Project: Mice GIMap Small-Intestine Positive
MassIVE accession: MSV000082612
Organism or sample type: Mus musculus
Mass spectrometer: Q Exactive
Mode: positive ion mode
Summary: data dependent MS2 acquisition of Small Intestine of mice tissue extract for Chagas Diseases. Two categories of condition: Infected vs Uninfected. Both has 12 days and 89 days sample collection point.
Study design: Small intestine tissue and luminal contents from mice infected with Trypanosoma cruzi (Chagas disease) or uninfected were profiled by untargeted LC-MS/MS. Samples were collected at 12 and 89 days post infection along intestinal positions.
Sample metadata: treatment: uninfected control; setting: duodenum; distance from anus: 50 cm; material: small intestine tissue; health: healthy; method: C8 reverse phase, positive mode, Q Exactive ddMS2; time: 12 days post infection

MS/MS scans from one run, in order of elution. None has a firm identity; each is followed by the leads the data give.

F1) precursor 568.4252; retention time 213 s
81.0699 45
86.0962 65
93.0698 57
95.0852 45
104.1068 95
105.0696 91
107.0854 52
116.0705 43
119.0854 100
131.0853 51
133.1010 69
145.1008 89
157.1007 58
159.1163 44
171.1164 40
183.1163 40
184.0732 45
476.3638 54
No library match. Tentative formulas, best first: C38H54N3O+ (score 0.11, explains 91%). Small ions: 171.1164 C13H15+, 159.1163 C12H15+, 157.1007 C12H13+, 145.1008 C11H13+, 133.1010 C10H13+, 131.0853 C10H11+, 119.0854 C9H11+, 116.0705 C5H10NO2+, 107.0854 C8H11+, 105.0696 C8H9+, 104.1068 C5H14NO+, 95.0852 C7H11+, 93.0698 C7H9+, 86.0962 C5H12N+, 81.0699 C6H9+. Possible markers: 104.1068 (choline).

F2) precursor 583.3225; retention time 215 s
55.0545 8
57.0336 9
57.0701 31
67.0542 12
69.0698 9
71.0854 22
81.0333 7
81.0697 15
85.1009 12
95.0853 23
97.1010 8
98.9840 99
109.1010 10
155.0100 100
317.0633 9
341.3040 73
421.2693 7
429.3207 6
Likely the lipid LPI 18:0 (C27H53O12P, [M+H-H2O]+).
Annotated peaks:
429.3207 = C24H45O6+
421.2693 = C21H42O6P+
341.3040 = C21H41O3+
317.0633 = C9H18O10P+
155.0100 = C3H8O5P+
109.1010 = C8H13+
98.9840 = H4O4P+
97.1010 = C7H13+
95.0853 = C7H11+
85.1009 = C6H13+
81.0697 = C6H9+
81.0333 = C5H5O+
71.0854 = C5H11+
69.0698 = C5H9+
67.0542 = C5H7+
57.0701 = C4H9+
57.0336 = C3H5O+
55.0545 = C4H7+

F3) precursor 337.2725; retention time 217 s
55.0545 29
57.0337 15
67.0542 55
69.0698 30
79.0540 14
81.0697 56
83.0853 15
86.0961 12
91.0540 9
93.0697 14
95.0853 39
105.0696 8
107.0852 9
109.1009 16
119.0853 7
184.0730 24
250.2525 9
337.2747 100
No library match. No confident formula. Small ions: 119.0853 C9H11+, 109.1009 C8H13+, 107.0852 C8H11+, 105.0696 C8H9+, 95.0853 C7H11+, 93.0697 C7H9+, 91.0540 C7H7+, 86.0961 C5H12N+, 83.0853 C6H11+, 81.0697 C6H9+, 79.0540 C6H7+, 69.0698 C5H9+, 67.0542 C5H7+, 57.0337 C3H5O+, 55.0545 C4H7+. Possible markers: 91.0540 (benzyl or tropylium).

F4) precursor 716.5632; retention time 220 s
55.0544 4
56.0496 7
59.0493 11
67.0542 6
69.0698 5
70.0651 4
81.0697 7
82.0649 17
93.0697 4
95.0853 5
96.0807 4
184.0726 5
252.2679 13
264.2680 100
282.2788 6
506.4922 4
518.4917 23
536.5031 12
Likely the lipid HexCer 34:1;O3 (C40H77NO9, [M+H]+).
Annotated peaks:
536.5031 = C34H66NO3+
518.4917 = C34H64NO2+
506.4922 = C33H64NO2+
282.2788 = C18H36NO+
264.2680 = C18H34N+
252.2679 = C17H34N+
96.0807 = C6H10N+
95.0853 = C7H11+
82.0649 = C5H8N+
81.0697 = C6H9+
70.0651 = C4H8N+
69.0698 = C5H9+
67.0542 = C5H7+
59.0493 = C3H7O+
56.0496 = C3H6N+

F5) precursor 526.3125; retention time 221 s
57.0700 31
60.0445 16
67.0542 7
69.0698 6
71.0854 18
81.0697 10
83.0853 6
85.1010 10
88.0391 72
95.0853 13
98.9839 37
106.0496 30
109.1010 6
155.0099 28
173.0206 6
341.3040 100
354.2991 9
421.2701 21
Tentatively the lipid LPS 18:0 (C24H48NO9P, [M+H]+).
Annotated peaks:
421.2701 = C21H42O6P+
354.2991 = C21H40NO3+
341.3040 = C21H41O3+
173.0206 = C3H10O6P+
155.0099 = C3H8O5P+
109.1010 = C8H13+
106.0496 = C3H8NO3+
98.9839 = H4O4P+
95.0853 = C7H11+
88.0391 = C3H6NO2+
85.1010 = C6H13+
83.0853 = C6H11+
81.0697 = C6H9+
71.0854 = C5H11+
69.0698 = C5H9+
67.0542 = C5H7+
60.0445 = C2H6NO+
57.0700 = C4H9+

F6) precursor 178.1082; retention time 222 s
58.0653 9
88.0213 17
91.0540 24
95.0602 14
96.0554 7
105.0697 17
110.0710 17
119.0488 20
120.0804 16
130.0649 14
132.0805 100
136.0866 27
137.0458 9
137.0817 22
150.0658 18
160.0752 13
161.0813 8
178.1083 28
Ion formula C8H12N5+; adduct and structure open.

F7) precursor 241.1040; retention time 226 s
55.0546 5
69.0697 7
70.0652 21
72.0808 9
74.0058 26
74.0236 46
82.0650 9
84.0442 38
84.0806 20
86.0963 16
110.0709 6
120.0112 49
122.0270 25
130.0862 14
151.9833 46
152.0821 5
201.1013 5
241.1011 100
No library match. No confident formula. Small ions: 110.0709 C5H8N3+, 86.0963 C5H12N+, 84.0806 C5H10N+, 84.0442 C4H6NO+, 82.0650 C5H8N+, 74.0236 C2H4NO2+, 72.0808 C4H10N+, 69.0697 C5H9+, 55.0546 C4H7+. Possible markers: 86.0963 (leucine or isoleucine immonium), 84.0806 (lysine or pipecolate immonium), 84.0442 (glutamate or glutamine fragment).

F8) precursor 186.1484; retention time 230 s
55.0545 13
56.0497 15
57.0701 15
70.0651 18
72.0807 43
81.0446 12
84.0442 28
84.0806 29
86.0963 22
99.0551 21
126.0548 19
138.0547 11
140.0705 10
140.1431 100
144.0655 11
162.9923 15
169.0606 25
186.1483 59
C10H20NO2+; most likely C10H19NO2 as [M+H]+. No structure assigned.
Annotated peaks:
186.1483 = precursor
140.1431 = C9H18N+
86.0963 = C5H12N+
84.0806 = C5H10N+
84.0442 = C4H6NO+
72.0807 = C4H10N+
70.0651 = C4H8N+
57.0701 = C4H9+
56.0497 = C3H6N+
55.0545 = C4H7+
Ranked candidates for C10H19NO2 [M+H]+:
3-methyl-2-(pent-4-enylamino)butanoic acid, C=CCCCNC(C(=O)O)C(C)C 0.06
2-(cyclopentylamino)-3-methylbutanoic acid, CC(C)C(NC1CCCC1)C(=O)O 0.05
3-methyl-2-(3-methylbut-2-enylamino)butanoic acid, CC(C)=CCNC(C(=O)O)C(C)C 0.04
something else 0.85
